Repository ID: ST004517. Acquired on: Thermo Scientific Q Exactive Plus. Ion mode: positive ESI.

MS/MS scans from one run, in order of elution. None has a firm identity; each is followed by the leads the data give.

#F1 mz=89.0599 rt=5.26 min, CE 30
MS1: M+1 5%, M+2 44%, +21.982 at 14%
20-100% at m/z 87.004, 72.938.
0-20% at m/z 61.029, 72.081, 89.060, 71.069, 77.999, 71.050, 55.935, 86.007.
The ion is C4H9O2+. Possibly formed in the source. Much of the strong signal is not assigned to this ion.

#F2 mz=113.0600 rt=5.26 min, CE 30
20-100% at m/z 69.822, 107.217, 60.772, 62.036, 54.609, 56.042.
Best ion formula, uncertain: C6H9O2+. Possibly formed in the source. Much of the strong signal is not assigned to this ion. The spectrum may be mixed.

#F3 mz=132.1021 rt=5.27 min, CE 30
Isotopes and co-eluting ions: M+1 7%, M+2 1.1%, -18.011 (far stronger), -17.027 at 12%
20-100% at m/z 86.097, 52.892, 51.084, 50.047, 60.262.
Ion C6H14NO2+, likely [M+H]+ of C6H13NO2; structure open. Much of the strong signal is not assigned to this ion.

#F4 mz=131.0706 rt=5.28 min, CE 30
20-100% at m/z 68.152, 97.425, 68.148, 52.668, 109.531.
Best ion formula, uncertain: C6H11O3+. A better scan would help confirm this. Much of the strong signal is not assigned to this ion. The spectrum may be mixed.

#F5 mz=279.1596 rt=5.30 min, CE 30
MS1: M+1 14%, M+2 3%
20-100% at m/z 149.023 [C8H5O3+].
0-20% at m/z 233.092, 57.071 [C4H9+], 187.087, 150.079, 189.103, 87.044 [C4H7O2+], 59.050 [C3H7O+], 103.039 [C4H7O3+], 84.081.
[M+H]+ of C16H22O4; a weak lead is Dibutyl phthalate, CCCCOC(=O)c1ccccc1C(=O)OCCCC or something close to it. Likely class: Benzene and substituted derivatives.
Possible structures for C16H22O4 [M+H]+ (probability): 0.33 Dibutyl phthalate, CCCCOC(=O)c1ccccc1C(=O)OCCCC; 0.11 Diisobutyl phthalate, CC(C)COC(=O)c1ccccc1C(=O)OCC(C)C; 0.08 Octyl hydrogen phthalate, CCCCCCCCOC(=O)c1ccccc1C(=O)O; 0.05 2-Methyl butyl propyl phthalate, CCCOC(=O)c1ccccc1C(=O)OCC(C)CC; 0.43 something else

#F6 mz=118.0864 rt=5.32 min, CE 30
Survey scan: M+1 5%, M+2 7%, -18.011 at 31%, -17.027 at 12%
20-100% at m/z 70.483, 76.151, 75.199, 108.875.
Best ion formula, uncertain: C5H12NO2+. A better scan would help confirm this. Much of the strong signal is not assigned to this ion.

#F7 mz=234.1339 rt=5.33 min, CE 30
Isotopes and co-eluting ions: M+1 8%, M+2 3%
20-100% at m/z 104.071 [C4H10NO2+].
0-20% at m/z 234.133 [C10H20NO5+ (precursor)], 216.123 [C10H18NO4+ loss of H2O], 202.107 [C9H16NO4+ loss of CH4O], 88.040 [C3H6NO2+], 72.045 [C3H6NO+], 184.096 [C9H14NO3+ loss of CH6O2], 88.022, 103.075 [C5H11O2+], 85.065 [C5H9O+].
Tentatively Methyl pantothenate, COC(=O)CCNC(=O)C(O)C(C)(C)CO (C10H19NO5, [M+H]+). Likely class: Carboxylic acids and derivatives.
Possible structures for C10H19NO5 [M+H]+ (probability): 0.62 Methyl pantothenate, COC(=O)CCNC(=O)C(O)C(C)(C)CO; 0.38 something else

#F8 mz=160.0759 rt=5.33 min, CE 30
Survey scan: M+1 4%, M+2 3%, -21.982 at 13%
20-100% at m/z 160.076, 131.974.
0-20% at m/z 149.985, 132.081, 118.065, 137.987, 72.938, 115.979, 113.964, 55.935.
The ion is C10H10NO+.

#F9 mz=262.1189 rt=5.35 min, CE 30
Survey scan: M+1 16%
20-100% at m/z 116.071 [C5H10NO2+], 120.081 [C8H10N+], 188.071 [C11H10NO2+ loss of C2H6N2O].
0-20% at m/z 70.066 [C4H8N+], 205.097 [C11H13N2O2+ loss of C2H3NO], 132.081 [C9H10N+], 216.114 [C12H14N3O+ loss of CH2O2], 130.065 [C9H8N+], 146.060 [C9H8NO+], 262.119 [C13H16N3O3+ (precursor)].
[M+H]+ of C13H15N3O3; probably Glycyl-tryptophan, NCC(=O)NC(Cc1c[nH]c2ccccc12)C(=O)O or a near isomer. Likely class: Carboxylic acids and derivatives.
Possible structures for C13H15N3O3 [M+H]+ (probability): 0.71 Glycyl-tryptophan, NCC(=O)NC(Cc1c[nH]c2ccccc12)C(=O)O; 0.29 something else

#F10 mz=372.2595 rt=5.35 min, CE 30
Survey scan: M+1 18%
20-100% at m/z 327.202 [C14H31O8+ loss of C2H7N], 89.060 [C4H9O2+], 103.039 [C4H7O3+], 133.086 [C6H13O3+], 372.260 [C16H38NO8+ (precursor)], 337.149.
0-20% at m/z 177.112 [C8H17O4+], 147.065 [C6H11O4+], 91.058, 356.071.
Best ion formula, uncertain: C16H38NO8+.

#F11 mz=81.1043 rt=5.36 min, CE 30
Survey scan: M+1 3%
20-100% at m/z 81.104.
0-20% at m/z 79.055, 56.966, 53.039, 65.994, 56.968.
Not annotated.

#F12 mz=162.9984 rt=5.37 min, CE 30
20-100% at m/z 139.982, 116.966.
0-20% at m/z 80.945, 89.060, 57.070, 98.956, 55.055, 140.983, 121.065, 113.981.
Likely inorganic or metal-containing ion. The spectrum may be mixed.

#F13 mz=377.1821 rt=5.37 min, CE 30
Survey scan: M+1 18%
20-100% at m/z 288.135 [C15H18N3O3+ loss of C3H7NO2], 260.140 [C14H18N3O2+], 129.066 [C5H9N2O2+], 132.081 [C9H10N+], 159.092 [C10H11N2+], 243.088 [C12H11N4O2+], 187.087 [C11H11N2O+], 74.061 [C3H8NO+], 85.040 [C3H5N2O+].
0-20% at m/z 377.185 [C18H25N4O5+ (precursor)].
[M+H]+ of C18H24N4O5; a weak lead is CC(NC(=O)C(Cc1c[nH]c2ccccc12)NC(=O)C(N)C(C)O)C(=O)O or something close to it.
Possible structures for C18H24N4O5 [M+H]+ (probability): 0.54 CC(NC(=O)C(Cc1c[nH]c2ccccc12)NC(=O)C(N)C(C)O)C(=O)O; 0.46 something else

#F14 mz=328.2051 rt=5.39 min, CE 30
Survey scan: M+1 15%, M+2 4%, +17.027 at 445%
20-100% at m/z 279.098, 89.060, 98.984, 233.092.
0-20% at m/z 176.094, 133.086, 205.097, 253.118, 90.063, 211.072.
The ion is C14H31O8+. The selected precursor is its M+1 isotope peak.

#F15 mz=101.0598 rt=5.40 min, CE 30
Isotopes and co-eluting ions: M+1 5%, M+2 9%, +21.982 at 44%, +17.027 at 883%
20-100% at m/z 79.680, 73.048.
Best ion formula, uncertain: C5H9O2+. A better scan would help confirm this. Much of the strong signal is not assigned to this ion.

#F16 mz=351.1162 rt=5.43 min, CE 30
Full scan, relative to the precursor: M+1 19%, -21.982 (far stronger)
20-100% at m/z 351.117 [C14H20N2NaO7+ (precursor)].
0-20% at m/z 87.044 [C4H7O2+], 249.085 [C10H14N2NaO4+], 289.115 [C13H18N2NaO4+ loss of CH2O3], 84.081 [C5H10N+], 101.060 [C5H9O2+], 86.097 [C5H12N+], 59.050 [C3H7O+], 271.151, 248.113 [C10H18NO6+].
Ion C14H20N2NaO7+, likely [M+Na]+ of C14H20N2O7; structure open. Another ion of the same compound would help confirm this.

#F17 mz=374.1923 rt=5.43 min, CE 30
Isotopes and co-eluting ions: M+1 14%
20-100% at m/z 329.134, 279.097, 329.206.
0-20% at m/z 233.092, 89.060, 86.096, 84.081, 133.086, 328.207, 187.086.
Neutral losses: C2H7N to 329.134. By mass alone: 133.086 C6H13O3+, 89.060 C4H9O2+, 86.096 C5H12N+, 84.081 C5H10N+.

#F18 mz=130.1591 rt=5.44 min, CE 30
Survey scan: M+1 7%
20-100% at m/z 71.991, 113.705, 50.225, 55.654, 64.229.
Best ion formula, uncertain: C8H20N+. A better scan would help confirm this. Much of the strong signal is not assigned to this ion.

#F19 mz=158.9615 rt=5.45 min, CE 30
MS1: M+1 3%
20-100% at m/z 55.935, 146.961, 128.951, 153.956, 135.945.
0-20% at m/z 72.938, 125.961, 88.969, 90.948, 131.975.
Likely inorganic or metal-containing ion.

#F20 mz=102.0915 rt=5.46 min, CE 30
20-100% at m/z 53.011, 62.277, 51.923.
Best ion formula, uncertain: C5H12NO+. Possibly formed in the source. Much of the strong signal is not assigned to this ion. The spectrum may be mixed.

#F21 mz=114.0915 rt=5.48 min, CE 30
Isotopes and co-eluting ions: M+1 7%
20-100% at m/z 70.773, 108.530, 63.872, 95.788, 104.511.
The ion is C6H12NO+. A better scan would help confirm this. Much of the strong signal is not assigned to this ion.

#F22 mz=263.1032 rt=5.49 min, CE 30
20-100% at m/z 116.071 [C5H10NO2+], 120.081 [C8H10N+].
0-20% at m/z 70.066 [C4H8N+], 160.076, 121.084, 245.092, 73.029, 117.074, 219.113, 91.054.
Best ion formula, uncertain: C13H15N2O4+. Likely class: Carboxylic acids and derivatives. The spectrum may be mixed.
Possible structures for C13H14N2O4 [M+H]+ (probability): 0.07 O=C(O)CC1NC(=O)C(Cc2ccccc2)NC1=O; 0.04 6-amino-3-benzyl-1,4-oxazocane-2,5,8-trione, NC1CC(=O)OC(=O)C(Cc2ccccc2)NC1=O; 0.89 something else

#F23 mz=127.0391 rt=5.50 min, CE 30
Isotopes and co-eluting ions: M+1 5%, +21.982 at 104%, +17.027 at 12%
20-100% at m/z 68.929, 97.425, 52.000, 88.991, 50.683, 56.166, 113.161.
Best ion formula, uncertain: C6H7O3+. Much of the strong signal is not assigned to this ion.

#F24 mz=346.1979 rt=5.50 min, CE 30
20-100% at m/z 329.207, 201.123 [C9H17N2O3+], 89.060 [C4H9O2+], 86.097 [C5H12N+], 133.086 [C6H13O3+], 229.119 [C10H17N2O4+], 90.063.
0-20% at m/z 135.090, 134.090, 91.064.
The ion is C15H28N3O6+. The spectrum may be mixed.

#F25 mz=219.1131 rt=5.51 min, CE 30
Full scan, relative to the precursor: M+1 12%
20-100% at m/z 160.076 [C10H10NO+ loss of C2H5NO].
0-20% at m/z 202.086 [C12H12NO2+ loss of NH3], 161.079, 219.113 [C12H15N2O2+ (precursor)], 132.081.
[M+H]+ of C12H14N2O2; probably N-Acetylserotonin, CC(=O)NCCc1c[nH]c2ccc(O)cc12 or a near isomer. Likely class: Indoles and derivatives.
Possible structures for C12H14N2O2 [M+H]+ (probability): 0.36 N-Acetylserotonin, CC(=O)NCCc1c[nH]c2ccc(O)cc12; 0.64 something else

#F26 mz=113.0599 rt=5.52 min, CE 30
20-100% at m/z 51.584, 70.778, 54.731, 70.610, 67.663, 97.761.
Best ion formula, uncertain: C6H9O2+. A better scan would help confirm this. Much of the strong signal is not assigned to this ion. The spectrum may be mixed.

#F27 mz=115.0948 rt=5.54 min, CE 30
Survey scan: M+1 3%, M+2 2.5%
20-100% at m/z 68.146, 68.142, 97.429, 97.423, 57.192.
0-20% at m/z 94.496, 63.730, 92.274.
Best ion formula, uncertain: C6H12NO+. The selected precursor is its M+1 isotope peak.

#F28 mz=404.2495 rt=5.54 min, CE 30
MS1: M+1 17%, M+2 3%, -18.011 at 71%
20-100% at m/z 87.044 [C4H7O2+], 351.202 [C16H31O8+ loss of 2 H2O + NH3].
0-20% at m/z 89.060 [C4H9O2+], 175.097 [C8H15O4+], 113.060 [C6H9O2+], 131.070 [C6H11O3+], 133.086 [C6H13O3+], 73.029 [C3H5O2+], 263.150, 404.249 [C16H38NO10+ (precursor)].
Best ion formula, uncertain: C16H38NO10+. Another ion of the same compound would help confirm this.

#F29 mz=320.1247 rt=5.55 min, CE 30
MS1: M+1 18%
20-100% at m/z 188.070 [C11H10NO2+], 320.124 [C15H18N3O5+ (precursor)], 205.098 [C11H13N2O2+], 146.060 [C9H8NO+], 130.065 [C9H8N+], 274.119 [C14H16N3O3+ loss of CH2O2], 302.113 [C15H16N3O4+ loss of H2O], 86.097 [C5H12N+].
0-20% at m/z 143.046 [C5H7N2O3+], 143.119.
[M+H]+ of C15H17N3O5; a weak lead is aspartyltryptophan, NC(CC(=O)O)C(=O)NC(Cc1c[nH]c2ccccc12)C(=O)O or something close to it. Likely class: Carboxylic acids and derivatives.
Possible structures for C15H17N3O5 [M+H]+ (probability): 0.53 aspartyltryptophan, NC(CC(=O)O)C(=O)NC(Cc1c[nH]c2ccccc12)C(=O)O; 0.03 NC(CC(=O)NC(Cc1c[nH]c2ccccc12)C(=O)O)C(=O)O; 0.44 something else

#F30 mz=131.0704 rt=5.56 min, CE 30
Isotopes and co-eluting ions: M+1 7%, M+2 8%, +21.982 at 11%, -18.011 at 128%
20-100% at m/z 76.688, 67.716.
Best ion formula, uncertain: C6H11O3+. A better scan would help confirm this. Much of the strong signal is not assigned to this ion.

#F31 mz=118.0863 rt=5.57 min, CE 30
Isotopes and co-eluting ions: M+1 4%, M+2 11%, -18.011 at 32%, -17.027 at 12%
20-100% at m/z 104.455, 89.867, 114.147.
Best ion formula, uncertain: C5H12NO2+. A better scan would help confirm this. Much of the strong signal is not assigned to this ion.

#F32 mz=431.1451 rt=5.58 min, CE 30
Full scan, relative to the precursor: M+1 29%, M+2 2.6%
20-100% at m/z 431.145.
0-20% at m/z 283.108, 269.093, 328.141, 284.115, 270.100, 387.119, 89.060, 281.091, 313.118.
Neutral losses: C6H10O5 to 269.093. Candidate ion formulas, none certain: C21H23N2O8+ (93% of fragment height). Top candidate: [M+H]+ of C21H22N2O8. Assuming C21H23N2O8+: fragment formulas: 387.119 C19H19N2O7+, 313.118 C17H17N2O4+, 283.108 C16H15N2O3+, 269.093 C15H13N2O3+, 89.060 C4H9O2+.

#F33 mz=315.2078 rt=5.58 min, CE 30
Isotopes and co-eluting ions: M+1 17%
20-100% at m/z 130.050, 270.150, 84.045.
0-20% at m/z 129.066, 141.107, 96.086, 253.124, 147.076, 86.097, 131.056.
Neutral losses: C2H7N to 270.150. By mass alone: 129.066 C5H9N2O2+, 86.097 C5H12N+, 84.045 C4H6NO+.

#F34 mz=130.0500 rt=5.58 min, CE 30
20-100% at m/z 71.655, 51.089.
Best ion formula, uncertain: C5H8NO3+. A better scan would help confirm this. Much of the strong signal is not assigned to this ion. The spectrum may be mixed.
